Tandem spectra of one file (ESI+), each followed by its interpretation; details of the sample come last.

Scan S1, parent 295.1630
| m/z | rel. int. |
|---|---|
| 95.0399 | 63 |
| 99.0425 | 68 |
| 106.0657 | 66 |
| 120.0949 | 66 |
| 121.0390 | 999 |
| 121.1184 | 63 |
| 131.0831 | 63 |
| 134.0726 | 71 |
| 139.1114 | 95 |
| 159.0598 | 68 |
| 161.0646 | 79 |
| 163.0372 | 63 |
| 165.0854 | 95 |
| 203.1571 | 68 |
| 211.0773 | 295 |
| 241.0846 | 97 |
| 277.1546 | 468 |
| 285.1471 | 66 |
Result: C15H23N2O4+; most likely C15H22N2O4 as [M+H]+. No structure assigned. A better scan would help confirm this. Estimated probability 0.71. RT = 203 s.
Assigned peaks: 106.0657 = C7H8N+; 121.0390 = C6H5N2O+; 139.1114 = C9H15O+; 277.1546 = C15H21N2O3+ loss of H2O

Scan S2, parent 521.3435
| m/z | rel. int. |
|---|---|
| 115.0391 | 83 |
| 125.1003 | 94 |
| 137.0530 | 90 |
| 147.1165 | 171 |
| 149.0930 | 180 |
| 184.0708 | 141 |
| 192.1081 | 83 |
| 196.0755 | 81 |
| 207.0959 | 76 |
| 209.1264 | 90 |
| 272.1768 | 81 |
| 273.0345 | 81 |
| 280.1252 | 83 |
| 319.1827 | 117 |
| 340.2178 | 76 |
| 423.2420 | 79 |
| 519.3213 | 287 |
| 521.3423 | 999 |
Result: Low-mass fragments fit 147.1165 C11H15+, 115.0391 C5H7O3+. No confident formula. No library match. RT = 271 s

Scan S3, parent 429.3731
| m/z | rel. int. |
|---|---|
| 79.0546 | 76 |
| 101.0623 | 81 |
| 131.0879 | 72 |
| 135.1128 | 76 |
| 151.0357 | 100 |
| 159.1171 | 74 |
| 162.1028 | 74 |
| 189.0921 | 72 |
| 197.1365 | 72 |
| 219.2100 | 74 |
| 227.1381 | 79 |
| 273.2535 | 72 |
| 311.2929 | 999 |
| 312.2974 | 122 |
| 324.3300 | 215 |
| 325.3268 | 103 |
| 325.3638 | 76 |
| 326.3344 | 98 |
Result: Tentative composition C29H49O2+. Estimated probability 0.66. RT = 419 s.
Assigned peaks: 79.0546 = C6H7+; 159.1171 = C12H15+; 189.0921 = C12H13O2+; 219.2100 = C16H27+; 311.2929 = C20H39O2+

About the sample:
Sample origin: Homo sapiens
Instrument: maXis
Study design: Skin swab metabolomics from transplant recipients on immunosuppressant therapy. Swabs were taken from face, hand and axilla at two visits (clinic ). The design supports comparing body sites within the same subjects.
Extract: methanol 100%
Material: hand skin swab
Time: lab visit
Treatment: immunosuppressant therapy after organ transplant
Clinical group: transplant recipients, chronic illness
Method: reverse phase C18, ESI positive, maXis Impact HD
Side: Right
Data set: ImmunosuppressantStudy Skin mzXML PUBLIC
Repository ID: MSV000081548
